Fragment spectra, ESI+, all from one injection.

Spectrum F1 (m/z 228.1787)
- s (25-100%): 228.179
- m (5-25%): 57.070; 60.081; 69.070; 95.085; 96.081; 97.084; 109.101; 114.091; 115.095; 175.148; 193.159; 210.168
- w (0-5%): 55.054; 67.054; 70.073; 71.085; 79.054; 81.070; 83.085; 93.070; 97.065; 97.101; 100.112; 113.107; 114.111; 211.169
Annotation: Ion formula C12H23N2O2+; adduct and structure open. The selected precursor is its M+1 isotope peak. Collision energy 30.

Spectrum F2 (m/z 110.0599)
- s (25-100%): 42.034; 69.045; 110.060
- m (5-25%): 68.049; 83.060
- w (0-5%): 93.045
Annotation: Likely formula C6H7NO ([M+H]+, ion C6H8NO+). Collision energy 30.

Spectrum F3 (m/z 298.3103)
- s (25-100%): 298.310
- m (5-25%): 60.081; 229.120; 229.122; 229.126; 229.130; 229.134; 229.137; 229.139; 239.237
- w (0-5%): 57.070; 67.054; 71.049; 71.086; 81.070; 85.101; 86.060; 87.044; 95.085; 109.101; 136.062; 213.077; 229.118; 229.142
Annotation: Likely formula C19H39NO ([M+H]+, ion C19H40NO+). Collision energy 30.

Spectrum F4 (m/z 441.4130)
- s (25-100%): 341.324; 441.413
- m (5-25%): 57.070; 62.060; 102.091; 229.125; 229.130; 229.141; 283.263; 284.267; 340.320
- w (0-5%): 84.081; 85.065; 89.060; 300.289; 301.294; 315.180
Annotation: Low-mass fragments fit 102.091 C5H12NO+, 89.060 C4H9O2+, 85.065 C5H9O+, 84.081 C5H10N+, 62.060 C2H8NO+, 57.070 C4H9+. Collision energy 30.

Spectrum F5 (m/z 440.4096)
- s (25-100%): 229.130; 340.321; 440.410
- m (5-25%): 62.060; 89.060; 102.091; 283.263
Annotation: Low-mass fragments fit 102.091 C5H12NO+, 89.060 C4H9O2+, 62.060 C2H8NO+. Often a marker: 89.060 (polyethylene glycol unit); isomers are possible. Collision energy 30.

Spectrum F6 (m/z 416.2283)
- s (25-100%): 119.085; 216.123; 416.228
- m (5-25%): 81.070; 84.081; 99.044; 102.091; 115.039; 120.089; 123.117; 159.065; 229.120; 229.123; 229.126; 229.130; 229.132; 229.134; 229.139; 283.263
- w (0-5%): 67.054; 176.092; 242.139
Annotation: Low-mass fragments fit 159.065 C7H11O4+, 123.117 C9H15+, 119.085 C9H11+, 115.039 C5H7O3+, 102.091 C5H12NO+, 99.044 C5H7O2+, 84.081 C5H10N+, 81.070 C6H9+. Collision energy 30.

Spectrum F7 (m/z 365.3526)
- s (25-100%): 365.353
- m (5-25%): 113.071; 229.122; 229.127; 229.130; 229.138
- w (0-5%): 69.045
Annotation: Ion formula probably C23H45N2O+. Another ion of the same compound would help confirm this. Collision energy 30.

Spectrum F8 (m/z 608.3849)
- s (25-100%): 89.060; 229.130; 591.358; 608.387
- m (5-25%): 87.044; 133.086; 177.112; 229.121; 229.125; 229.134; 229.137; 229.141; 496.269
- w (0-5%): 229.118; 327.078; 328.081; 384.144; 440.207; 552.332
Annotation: Ion formula probably C26H58NO14+. Collision energy 30.
Assigned peaks: 608.387 = C26H58NO14+ precursor | 591.358 = C26H55O14+ | 177.112 = C8H17O4+ | 133.086 = C6H13O3+ | 89.060 = C4H9O2+ | 87.044 = C4H7O2+

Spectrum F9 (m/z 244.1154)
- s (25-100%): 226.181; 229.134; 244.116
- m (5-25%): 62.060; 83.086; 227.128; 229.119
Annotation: Ion formula C9H19NNaO5+; adduct and structure open. Another ion of the same compound would help confirm this. Collision energy 30.

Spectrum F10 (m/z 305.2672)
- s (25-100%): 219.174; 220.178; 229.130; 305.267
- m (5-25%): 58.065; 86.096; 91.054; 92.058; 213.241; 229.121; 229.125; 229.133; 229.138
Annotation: Low-mass fragments fit 91.054 C7H7+, 86.096 C5H12N+, 58.065 C3H8N+. Often a marker: 91.054 (benzyl or tropylium); isomers are possible. Collision energy 30.

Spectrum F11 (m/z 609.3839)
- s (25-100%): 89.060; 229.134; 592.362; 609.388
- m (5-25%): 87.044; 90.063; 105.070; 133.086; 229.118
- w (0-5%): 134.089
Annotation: Low-mass fragments fit 133.086 C6H13O3+, 105.070 C8H9+, 89.060 C4H9O2+, 87.044 C4H7O2+. Often a marker: 133.086 (polyethylene glycol unit), 89.060 (polyethylene glycol unit); isomers are possible. Collision energy 30.

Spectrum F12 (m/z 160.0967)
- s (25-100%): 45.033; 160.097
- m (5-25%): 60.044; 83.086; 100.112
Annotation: Likely formula C7H13NO3 ([M+H]+, ion C7H14NO3+). Collision energy 30.
Assigned peaks: 160.097 = C7H14NO3+ precursor | 83.086 = C6H11+ | 60.044 = C2H6NO+ | 45.033 = C2H5O+

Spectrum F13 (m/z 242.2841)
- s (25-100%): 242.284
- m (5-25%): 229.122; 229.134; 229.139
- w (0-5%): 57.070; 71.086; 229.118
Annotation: Ion formula C16H36N+; adduct and structure open. Collision energy 30.

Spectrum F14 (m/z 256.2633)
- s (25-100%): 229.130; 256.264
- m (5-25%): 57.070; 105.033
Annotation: Ion formula probably C16H34NO+. May be an in-source fragment. Collision energy 30.

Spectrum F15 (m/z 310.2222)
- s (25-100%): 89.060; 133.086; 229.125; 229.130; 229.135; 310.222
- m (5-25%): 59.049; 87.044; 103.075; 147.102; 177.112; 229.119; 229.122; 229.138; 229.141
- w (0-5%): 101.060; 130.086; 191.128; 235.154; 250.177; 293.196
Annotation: Ion formula probably C14H32NO6+. Collision energy 30.

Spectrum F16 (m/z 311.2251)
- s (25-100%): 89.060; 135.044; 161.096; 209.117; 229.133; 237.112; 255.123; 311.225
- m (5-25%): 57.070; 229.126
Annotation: Ion formula probably C14H32NO6+. The selected precursor is its M+1 isotope peak. Collision energy 30.

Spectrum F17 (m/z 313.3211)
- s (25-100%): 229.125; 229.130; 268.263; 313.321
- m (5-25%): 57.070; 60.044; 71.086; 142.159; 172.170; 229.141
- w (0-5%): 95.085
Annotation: Neutral losses: C2H7N to 268.263. Low-mass fragments fit 172.170 C10H22NO+, 142.159 C9H20N+, 95.085 C7H11+, 71.086 C5H11+, 60.044 C2H6NO+, 57.070 C4H9+. Collision energy 30.

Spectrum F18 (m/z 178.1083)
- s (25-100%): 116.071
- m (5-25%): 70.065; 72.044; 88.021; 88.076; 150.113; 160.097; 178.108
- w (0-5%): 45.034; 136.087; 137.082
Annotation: Ion formula probably C8H12N5+. The call may need more than this one scan. Much of the strong signal is not assigned to this ion. Collision energy 30.

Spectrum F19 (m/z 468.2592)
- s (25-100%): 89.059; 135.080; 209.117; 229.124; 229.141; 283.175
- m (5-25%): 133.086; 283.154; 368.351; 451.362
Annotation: Ion formula probably C24H38NO8+. The call may need more than this one scan. Collision energy 30.
Assigned peaks: 283.175 = C12H27O7+ | 283.154 = C15H23O5+ | 209.117 = C12H17O3+ | 135.080 = C9H11O+ | 133.086 = C6H13O3+ | 89.059 = C4H9O2+
